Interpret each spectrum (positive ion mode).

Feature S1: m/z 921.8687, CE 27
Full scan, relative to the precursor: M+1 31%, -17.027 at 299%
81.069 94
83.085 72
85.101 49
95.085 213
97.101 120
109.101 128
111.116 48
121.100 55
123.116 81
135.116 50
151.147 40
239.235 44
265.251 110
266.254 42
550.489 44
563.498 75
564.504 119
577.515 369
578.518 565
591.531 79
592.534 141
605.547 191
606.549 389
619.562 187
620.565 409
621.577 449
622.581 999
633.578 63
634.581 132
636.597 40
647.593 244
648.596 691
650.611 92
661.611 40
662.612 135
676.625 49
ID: Best ion formula, uncertain: C57H113N2O6+. This ion alone may not settle the call. RT = 15.9 min.
Assigned peaks: m/z 676.625 C43H82NO4+; m/z 650.611 C41H80NO4+; m/z 621.577 C40H77O4+; m/z 265.251 C18H33O+; m/z 239.235 C16H31O+; m/z 135.116 C10H15+; m/z 123.116 C9H15+; m/z 121.100 C9H13+; m/z 111.116 C8H15+; m/z 109.101 C8H13+; m/z 97.101 C7H13+; m/z 95.085 C7H11+; m/z 85.101 C6H13+; m/z 83.085 C6H11+; m/z 81.069 C6H9+

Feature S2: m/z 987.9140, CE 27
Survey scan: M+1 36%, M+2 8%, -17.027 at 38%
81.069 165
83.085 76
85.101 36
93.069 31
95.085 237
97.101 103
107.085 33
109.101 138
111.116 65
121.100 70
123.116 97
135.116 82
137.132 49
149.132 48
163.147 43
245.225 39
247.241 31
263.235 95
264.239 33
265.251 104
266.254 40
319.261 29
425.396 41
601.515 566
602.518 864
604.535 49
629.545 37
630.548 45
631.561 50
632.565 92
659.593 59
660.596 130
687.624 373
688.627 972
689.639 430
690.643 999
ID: Best ion formula, uncertain: C62H119N2O6+. This ion alone may not settle the call. RT = 15.9 min.
Assigned peaks: m/z 425.396 C27H53O3+; m/z 265.251 C18H33O+; m/z 263.235 C18H31O+; m/z 163.147 C12H19+; m/z 149.132 C11H17+; m/z 137.132 C10H17+; m/z 135.116 C10H15+; m/z 123.116 C9H15+; m/z 121.100 C9H13+; m/z 111.116 C8H15+; m/z 109.101 C8H13+; m/z 97.101 C7H13+; m/z 95.085 C7H11+; m/z 83.085 C6H11+; m/z 81.069 C6H9+

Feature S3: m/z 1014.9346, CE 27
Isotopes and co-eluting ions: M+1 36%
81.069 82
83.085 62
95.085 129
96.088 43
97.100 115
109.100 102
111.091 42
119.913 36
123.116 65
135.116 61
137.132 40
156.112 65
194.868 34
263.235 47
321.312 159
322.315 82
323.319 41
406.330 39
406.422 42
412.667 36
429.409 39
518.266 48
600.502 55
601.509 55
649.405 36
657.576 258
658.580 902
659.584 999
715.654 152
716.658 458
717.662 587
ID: Composition C65H122NO6+; not identified further. Likely class: Glycerolipids. The selected precursor is its M+2 isotope peak. RT = 15.9 min

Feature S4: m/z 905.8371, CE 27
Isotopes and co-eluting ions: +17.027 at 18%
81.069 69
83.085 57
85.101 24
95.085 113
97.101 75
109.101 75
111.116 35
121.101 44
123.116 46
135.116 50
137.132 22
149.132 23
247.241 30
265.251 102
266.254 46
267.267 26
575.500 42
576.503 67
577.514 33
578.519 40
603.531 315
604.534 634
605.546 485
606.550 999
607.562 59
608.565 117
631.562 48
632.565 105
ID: Best ion formula, uncertain: C57H110NO6+. RT = 16.0 min

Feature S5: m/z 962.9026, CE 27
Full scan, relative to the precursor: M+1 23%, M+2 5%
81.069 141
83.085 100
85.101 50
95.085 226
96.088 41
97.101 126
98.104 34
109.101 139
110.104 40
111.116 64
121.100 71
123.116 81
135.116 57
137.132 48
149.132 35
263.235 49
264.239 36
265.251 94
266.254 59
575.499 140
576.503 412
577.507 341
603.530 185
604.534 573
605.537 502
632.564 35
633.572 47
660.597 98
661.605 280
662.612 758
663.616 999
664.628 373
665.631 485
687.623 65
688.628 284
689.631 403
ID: Composition C61H118NO6+; not identified further. The selected precursor is its M+2 isotope peak. RT = 16.0 min

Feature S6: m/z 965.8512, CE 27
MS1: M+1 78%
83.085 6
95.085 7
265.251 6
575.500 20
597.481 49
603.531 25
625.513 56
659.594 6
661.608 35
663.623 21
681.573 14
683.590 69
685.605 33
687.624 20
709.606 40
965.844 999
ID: Best ion formula, uncertain: C61H114NaO6+. RT = 16.0 min.
Assigned peaks: m/z 965.844 precursor; m/z 709.606 C45H82NaO4+; m/z 681.573 C43H78NaO4+; m/z 625.513 C39H70NaO4+; m/z 597.481 C37H66NaO4+; m/z 95.085 C7H11+; m/z 83.085 C6H11+

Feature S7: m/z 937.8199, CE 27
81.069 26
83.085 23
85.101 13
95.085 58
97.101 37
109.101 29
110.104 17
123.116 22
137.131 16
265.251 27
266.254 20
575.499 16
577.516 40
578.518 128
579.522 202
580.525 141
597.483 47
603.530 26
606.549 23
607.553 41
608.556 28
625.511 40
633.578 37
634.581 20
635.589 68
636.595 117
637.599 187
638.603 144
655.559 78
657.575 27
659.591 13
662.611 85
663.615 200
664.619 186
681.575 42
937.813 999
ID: Best ion formula, uncertain: C59H110NaO6+. The spectrum may be mixed. RT = 16.0 min

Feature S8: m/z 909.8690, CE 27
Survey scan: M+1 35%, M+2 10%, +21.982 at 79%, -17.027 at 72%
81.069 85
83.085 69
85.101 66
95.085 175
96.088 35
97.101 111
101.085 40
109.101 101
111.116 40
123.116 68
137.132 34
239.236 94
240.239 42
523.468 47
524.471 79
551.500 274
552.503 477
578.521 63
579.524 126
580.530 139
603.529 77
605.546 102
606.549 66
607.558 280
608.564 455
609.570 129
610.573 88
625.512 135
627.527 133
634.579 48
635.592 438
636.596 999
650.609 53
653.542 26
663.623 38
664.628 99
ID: Small ions: 97.101 C7H13+, 95.085 C7H11+, 85.101 C6H13+, 83.085 C6H11+. RT = 16.0 min

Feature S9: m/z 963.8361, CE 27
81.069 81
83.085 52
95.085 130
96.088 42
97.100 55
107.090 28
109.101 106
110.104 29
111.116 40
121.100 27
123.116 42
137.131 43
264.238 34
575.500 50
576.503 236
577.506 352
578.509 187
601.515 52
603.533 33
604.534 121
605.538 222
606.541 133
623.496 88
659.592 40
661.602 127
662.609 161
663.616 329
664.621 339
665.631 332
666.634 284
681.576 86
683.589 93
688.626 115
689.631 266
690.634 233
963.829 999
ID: Best ion formula, uncertain: C61H112NaO6+. The spectrum may be mixed. RT = 16.1 min.
Assigned peaks: m/z 963.829 precursor; m/z 663.616 C41H84NaO4+; m/z 661.602 C41H82NaO4+; m/z 623.496 C39H68NaO4+; m/z 137.131 C10H17+; m/z 123.116 C9H15+; m/z 121.100 C9H13+; m/z 111.116 C8H15+; m/z 109.101 C8H13+; m/z 97.100 C7H13+; m/z 95.085 C7H11+; m/z 83.085 C6H11+; m/z 81.069 C6H9+

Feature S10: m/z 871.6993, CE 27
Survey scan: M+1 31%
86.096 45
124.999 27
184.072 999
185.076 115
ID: Lipid PC 42:2 (C50H96NO8P, [M+H]+); chains and positions are not fixed. The selected precursor is its M+1 isotope peak. RT = 16.1 min

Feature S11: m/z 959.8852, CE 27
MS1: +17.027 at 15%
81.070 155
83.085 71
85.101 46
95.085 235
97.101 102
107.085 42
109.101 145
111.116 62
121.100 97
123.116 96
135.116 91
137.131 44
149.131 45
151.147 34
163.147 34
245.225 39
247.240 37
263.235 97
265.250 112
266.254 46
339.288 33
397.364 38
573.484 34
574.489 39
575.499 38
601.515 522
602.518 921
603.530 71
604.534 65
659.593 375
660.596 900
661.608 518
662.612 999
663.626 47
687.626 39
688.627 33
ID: Small ions: 111.116 C8H15+, 97.101 C7H13+, 95.085 C7H11+, 83.085 C6H11+, 81.070 C6H9+. RT = 16.1 min

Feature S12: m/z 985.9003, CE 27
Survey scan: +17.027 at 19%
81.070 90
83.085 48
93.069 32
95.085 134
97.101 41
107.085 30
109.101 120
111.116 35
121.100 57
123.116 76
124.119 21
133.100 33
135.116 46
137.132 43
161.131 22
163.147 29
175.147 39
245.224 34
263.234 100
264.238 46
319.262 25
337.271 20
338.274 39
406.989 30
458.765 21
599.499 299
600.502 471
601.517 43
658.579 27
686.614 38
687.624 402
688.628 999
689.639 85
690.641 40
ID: Small ions: 95.085 C7H11+, 81.070 C6H9+. RT = 16.1 min

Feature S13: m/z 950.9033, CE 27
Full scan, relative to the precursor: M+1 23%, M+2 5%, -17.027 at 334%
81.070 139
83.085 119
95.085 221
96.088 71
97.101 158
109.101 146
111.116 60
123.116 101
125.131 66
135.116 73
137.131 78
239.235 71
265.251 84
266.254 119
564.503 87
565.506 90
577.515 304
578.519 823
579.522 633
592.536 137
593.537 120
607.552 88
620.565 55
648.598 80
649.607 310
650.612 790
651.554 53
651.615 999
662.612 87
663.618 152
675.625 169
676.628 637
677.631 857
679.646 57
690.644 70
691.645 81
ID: Small ions: 125.131 C9H17+, 111.116 C8H15+, 109.101 C8H13+, 97.101 C7H13+, 95.085 C7H11+, 83.085 C6H11+, 81.070 C6H9+. RT = 16.2 min

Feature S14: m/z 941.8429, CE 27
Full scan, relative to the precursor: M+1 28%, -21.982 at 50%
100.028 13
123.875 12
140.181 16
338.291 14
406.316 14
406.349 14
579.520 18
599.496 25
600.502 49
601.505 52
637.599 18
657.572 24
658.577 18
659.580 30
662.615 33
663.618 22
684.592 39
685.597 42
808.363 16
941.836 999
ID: Best ion formula, uncertain: C59H112NaO6+. The selected precursor is its M+2 isotope peak. RT = 16.2 min

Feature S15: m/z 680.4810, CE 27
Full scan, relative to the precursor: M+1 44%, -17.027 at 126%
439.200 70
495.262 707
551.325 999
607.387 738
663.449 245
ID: Likely Tris(2,4-di-tert-butylphenyl)phosphate, CC(C)(C)c1ccc(OP(=O)(Oc2ccc(C(C)(C)C)cc2C(C)(C)C)Oc2ccc(C(C)(C)C)cc2C(C)(C)C)c(C(C)(C)C)c1 or a close isomer (C42H63O4P, [M+NH4]+). RT = 16.2 min.
Assigned peaks: m/z 663.449 C42H64O4P+ (loss of NH3); m/z 607.387 C38H56O4P+ (loss of C4H11N); m/z 551.325 C34H48O4P+; m/z 495.262 C30H40O4P+; m/z 439.200 C26H32O4P+
Candidates for C42H63O4P [M+NH4]+, with the chance of each: Tris(2,4-di-tert-butylphenyl)phosphate, CC(C)(C)c1ccc(OP(=O)(Oc2ccc(C(C)(C)C)cc2C(C)(C)C)Oc2ccc(C(C)(C)C)cc2C(C)(C)C)c(C(C)(C)C)c1: 0.41; tris(3,5-ditert-butylphenyl) phosphate, CC(C)(C)c1cc(OP(=O)(Oc2cc(C(C)(C)C)cc(C(C)(C)C)c2)Oc2cc(C(C)(C)C)cc(C(C)(C)C)c2)cc(C(C)(C)C)c1: 0.04; other: 0.55

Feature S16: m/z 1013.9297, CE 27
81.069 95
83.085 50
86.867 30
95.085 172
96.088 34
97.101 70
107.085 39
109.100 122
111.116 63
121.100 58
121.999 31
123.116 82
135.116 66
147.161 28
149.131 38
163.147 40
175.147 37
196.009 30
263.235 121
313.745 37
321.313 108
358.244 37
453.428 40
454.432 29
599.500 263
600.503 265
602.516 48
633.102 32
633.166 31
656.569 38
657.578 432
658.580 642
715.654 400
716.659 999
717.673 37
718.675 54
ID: Best ion formula, uncertain: C65H122NO6+. RT = 16.2 min

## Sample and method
Organism or sample type: Helicoverpa armigera
Mass spectrometer: Thermo Fusion Tribrid Orbitrap
Treatment: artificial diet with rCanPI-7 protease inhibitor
Medium: artificial diet
Material: whole larvae
Method: positive mode
Time: late response (48 h)
This injection: sample source: Late
Project: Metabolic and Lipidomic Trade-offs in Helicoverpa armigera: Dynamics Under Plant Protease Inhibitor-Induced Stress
